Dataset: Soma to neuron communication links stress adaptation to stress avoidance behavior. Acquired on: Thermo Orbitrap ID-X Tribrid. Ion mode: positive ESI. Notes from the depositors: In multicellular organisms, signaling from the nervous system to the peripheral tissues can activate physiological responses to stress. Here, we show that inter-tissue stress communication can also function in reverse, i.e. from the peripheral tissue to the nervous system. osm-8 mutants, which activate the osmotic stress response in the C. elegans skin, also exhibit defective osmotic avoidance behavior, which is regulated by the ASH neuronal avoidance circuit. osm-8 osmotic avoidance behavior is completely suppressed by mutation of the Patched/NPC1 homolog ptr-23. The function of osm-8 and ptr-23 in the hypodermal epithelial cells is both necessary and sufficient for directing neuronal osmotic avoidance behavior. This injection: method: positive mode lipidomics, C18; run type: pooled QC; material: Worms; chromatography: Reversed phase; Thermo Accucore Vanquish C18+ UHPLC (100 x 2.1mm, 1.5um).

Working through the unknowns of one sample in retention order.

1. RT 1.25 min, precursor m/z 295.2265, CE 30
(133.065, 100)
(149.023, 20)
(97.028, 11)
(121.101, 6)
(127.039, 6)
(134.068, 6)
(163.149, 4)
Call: Ion C18H31O3+, likely [M+H]+ of C18H30O3; structure open. Estimated probability 0.85. The spectrum may be mixed.

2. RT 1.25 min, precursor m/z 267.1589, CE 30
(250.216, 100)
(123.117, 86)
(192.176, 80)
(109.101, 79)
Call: Best ion formula, uncertain: C15H23O4+.

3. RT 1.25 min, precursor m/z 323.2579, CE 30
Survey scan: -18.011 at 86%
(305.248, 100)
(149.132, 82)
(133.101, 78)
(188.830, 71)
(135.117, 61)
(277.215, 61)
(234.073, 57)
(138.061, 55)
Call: Neutral losses: C2H6O to 277.215. Assigned ions: 149.132 C11H17+, 133.101 C10H13+. The ion is C20H35O3+.

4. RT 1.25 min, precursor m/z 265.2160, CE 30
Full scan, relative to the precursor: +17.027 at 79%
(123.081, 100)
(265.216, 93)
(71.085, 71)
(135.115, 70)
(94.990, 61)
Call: Best ion formula, uncertain: C17H29O2+. This scan alone may not settle the call. Estimated probability 0.88.

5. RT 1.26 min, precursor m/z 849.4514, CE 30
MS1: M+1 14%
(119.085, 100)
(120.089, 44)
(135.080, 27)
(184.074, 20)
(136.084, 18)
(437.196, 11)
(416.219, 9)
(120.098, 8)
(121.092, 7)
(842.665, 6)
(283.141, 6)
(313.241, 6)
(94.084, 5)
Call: Low-mass fragments fit 135.080 C9H11O+, 119.085 C9H11+.

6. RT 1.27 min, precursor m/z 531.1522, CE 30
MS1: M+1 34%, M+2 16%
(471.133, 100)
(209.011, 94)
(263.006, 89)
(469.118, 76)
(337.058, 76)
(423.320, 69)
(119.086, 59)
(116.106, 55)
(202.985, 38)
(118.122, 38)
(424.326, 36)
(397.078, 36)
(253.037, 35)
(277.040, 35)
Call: Low-mass fragments fit 119.086 C9H11+, 118.122 C6H16NO+, 116.106 C6H14NO+.

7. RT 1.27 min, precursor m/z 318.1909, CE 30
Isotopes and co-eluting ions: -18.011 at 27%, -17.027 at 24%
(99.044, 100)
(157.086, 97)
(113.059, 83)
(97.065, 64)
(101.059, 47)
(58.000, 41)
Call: Peaks explained: 157.086 C8H13O3+, 113.059 C6H9O2+, 101.059 C5H9O2+, 99.044 C5H7O2+, 97.065 C6H9O+. Ion C15H28NO6+, likely [M+NH4]+ of C15H24O6; structure open. Estimated probability 0.88.

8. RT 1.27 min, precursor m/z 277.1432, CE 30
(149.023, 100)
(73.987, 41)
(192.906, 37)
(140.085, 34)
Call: Best ion formula, uncertain: C16H21O4+. This scan alone may not settle the call. The spectrum may be mixed.

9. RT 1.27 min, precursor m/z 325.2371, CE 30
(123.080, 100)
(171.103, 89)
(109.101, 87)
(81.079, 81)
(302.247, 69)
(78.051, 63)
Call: Best ion formula, uncertain: C19H33O4+. This scan alone may not settle the call. The spectrum may be mixed.

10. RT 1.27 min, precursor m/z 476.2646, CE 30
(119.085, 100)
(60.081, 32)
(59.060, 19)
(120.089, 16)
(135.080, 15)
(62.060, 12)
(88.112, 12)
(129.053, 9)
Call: Low-mass fragments fit 119.085 C9H11+, 60.081 C3H10N+, 59.060 C2H7N2+. The spectrum may be mixed.

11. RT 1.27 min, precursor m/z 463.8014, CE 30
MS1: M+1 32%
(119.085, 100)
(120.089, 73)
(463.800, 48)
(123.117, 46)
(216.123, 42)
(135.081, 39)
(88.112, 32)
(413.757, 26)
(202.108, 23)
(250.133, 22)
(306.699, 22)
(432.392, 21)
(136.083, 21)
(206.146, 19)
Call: Low-mass fragments fit 123.117 C9H15+, 119.085 C9H11+, 88.112 C5H14N+.

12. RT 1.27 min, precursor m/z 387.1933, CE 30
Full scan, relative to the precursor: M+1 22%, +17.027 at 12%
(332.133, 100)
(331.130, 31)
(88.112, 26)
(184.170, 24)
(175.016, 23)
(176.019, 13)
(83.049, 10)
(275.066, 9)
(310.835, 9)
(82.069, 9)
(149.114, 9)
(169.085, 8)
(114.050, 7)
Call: Neutral losses: C4H8 to 331.130. Low-mass fragments fit 88.112 C5H14N+, 83.049 C5H7O+.

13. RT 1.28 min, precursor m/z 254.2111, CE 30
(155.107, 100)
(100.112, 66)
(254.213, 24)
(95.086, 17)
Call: Best ion formula, uncertain: C15H28NO2+. Estimated probability 0.83.

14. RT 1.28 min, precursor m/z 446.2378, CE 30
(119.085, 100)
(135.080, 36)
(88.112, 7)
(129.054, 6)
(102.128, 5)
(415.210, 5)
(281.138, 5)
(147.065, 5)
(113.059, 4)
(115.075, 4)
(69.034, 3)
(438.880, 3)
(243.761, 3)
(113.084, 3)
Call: Ranked ion formulas (unconfirmed): C21H36NO9+ 0.67. Under C21H36NO9+: fragment formulas: 281.138 C15H21O5+, 147.065 C6H11O4+, 135.080 C9H11O+, 129.054 C6H9O3+, 119.085 C9H11+. The spectrum may be mixed.

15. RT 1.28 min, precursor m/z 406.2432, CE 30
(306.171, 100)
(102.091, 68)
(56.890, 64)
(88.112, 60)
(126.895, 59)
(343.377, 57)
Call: Best ion formula, uncertain: C19H36NO8+. This scan alone may not settle the call. The spectrum may be mixed.

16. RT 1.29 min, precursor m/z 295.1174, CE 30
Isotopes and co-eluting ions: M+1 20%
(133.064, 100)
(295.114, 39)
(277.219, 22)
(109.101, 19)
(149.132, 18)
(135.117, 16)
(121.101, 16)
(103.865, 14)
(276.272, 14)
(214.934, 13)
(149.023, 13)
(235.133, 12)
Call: Neutral losses: C6H10O5 to 133.064. The ion is C15H19O6+. This scan alone may not settle the call. Estimated probability 0.93.

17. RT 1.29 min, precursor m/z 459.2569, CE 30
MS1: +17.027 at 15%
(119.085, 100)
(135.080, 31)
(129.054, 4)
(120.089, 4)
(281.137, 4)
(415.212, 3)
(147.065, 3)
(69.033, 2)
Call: Low-mass fragments fit 135.080 C9H11O+, 119.085 C9H11+.

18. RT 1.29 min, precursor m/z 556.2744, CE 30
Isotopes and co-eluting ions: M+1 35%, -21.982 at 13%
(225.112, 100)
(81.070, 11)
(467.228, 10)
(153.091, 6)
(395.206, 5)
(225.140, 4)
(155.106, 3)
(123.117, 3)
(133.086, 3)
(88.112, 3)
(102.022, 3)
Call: Peaks explained: 395.206 C21H31O7+, 225.112 C12H17O4+, 153.091 C9H13O2+, 81.070 C6H9+. Ion C27H42NO11+, likely [M+NH4]+ of C27H38O11; structure open. Estimated probability 0.85.
Chance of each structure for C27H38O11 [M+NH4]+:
  C=CC(=O)OCC(CC)(COCCC(=O)OCC(CC)(COC(=O)C=C)COC(=O)C=C)COC(=O)C=C, p=46%
  C=CC(=O)OCCC(=O)OCC(CC)(COCC(CC)(COC(=O)C=C)COC(=O)C=C)COC(=O)C=C (in silico), p=4%
  not listed, p=50%

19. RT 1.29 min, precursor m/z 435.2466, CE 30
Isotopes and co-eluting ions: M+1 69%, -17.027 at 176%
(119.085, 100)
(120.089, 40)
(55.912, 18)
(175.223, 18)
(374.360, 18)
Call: Low-mass fragments fit 119.085 C9H11+.

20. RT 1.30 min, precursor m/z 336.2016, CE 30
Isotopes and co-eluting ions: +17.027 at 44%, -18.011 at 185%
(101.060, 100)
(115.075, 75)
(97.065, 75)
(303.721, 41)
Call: Assigned ions: 115.075 C6H11O2+, 101.060 C5H9O2+, 97.065 C6H9O+. Best ion formula, uncertain: C15H30NO7+. Estimated probability 0.85.

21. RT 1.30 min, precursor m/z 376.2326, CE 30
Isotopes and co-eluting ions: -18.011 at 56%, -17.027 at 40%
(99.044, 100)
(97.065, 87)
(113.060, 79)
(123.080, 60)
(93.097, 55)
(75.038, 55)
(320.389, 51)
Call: Best ion formula, uncertain: C18H34NO7+. This scan alone may not settle the call. Estimated probability 0.86.

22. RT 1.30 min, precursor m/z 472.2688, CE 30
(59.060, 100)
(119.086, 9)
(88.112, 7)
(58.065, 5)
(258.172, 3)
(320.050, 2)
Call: Low-mass fragments fit 119.086 C9H11+, 88.112 C5H14N+, 59.060 C2H7N2+. The spectrum may be mixed.

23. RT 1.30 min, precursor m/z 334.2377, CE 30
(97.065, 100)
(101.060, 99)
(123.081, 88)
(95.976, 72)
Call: Ion C20H32NO3+, likely [M+NH4]+ of C20H28O3; structure open. Estimated probability 0.73. The spectrum may be mixed.
Chance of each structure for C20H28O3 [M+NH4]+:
  CCC12CCC3C(CCC4=CC(=O)CCC43C)C1C(O)CC2=O, p=7%
  17-hydroxy-17-methylandrost-4-ene-3,6-dione, CC12CCC(=O)C=C1C(=O)CC1C2CCC2(C)C1CCC2(C)O, p=6%
  CC12CCC(=O)C=C1CCC1C2CCC2(C)C(C(=O)O)CCC12, p=5%
  not listed, p=82%

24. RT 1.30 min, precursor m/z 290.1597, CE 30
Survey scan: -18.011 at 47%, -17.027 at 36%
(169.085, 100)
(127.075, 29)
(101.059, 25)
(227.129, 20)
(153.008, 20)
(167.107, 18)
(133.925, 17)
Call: Ion C13H24NO6+, likely [M+NH4]+ of C13H20O6; structure open. Estimated probability 0.84.

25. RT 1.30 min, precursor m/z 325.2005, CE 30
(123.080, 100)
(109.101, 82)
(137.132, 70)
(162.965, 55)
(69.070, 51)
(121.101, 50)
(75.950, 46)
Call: Ion C18H29O5+, likely [M+H]+ of C18H28O5; structure open. This scan alone may not settle the call. Estimated probability 0.73. The spectrum may be mixed.
Chance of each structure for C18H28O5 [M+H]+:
  Hymeglusin, CC(=CC(=O)O)C=C(C)CC(C)CCCCC1OC(=O)C1CO, p=21%
  CC(C)=CCCC(C)=CCCC(C)=CCOC(C(=O)O)C(=O)O, p=5%
  CC1CCC(O)(C(C)C)C2C=C(COC(=O)CC(=O)O)CCC12, p=3%
  not listed, p=71%

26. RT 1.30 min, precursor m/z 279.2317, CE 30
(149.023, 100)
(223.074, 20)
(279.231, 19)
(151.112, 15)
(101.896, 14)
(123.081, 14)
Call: The ion is C18H31O2+. Another ion of the same compound would help confirm this. Much of the strong signal is not assigned to this ion. The spectrum may be mixed.

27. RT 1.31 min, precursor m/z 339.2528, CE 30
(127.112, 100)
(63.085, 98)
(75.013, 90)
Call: Best ion formula, uncertain: C20H35O4+. The spectrum may be mixed.

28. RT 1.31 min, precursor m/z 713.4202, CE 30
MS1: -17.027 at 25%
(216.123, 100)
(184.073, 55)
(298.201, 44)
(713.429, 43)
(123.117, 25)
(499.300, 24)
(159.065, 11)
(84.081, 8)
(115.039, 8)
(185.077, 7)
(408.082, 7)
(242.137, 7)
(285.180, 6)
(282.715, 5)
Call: Low-mass fragments fit 159.065 C7H11O4+, 123.117 C9H15+, 84.081 C5H10N+.

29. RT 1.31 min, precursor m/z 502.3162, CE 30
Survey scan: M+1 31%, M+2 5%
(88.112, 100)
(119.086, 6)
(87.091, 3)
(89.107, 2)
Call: Low-mass fragments fit 119.086 C9H11+, 88.112 C5H14N+.
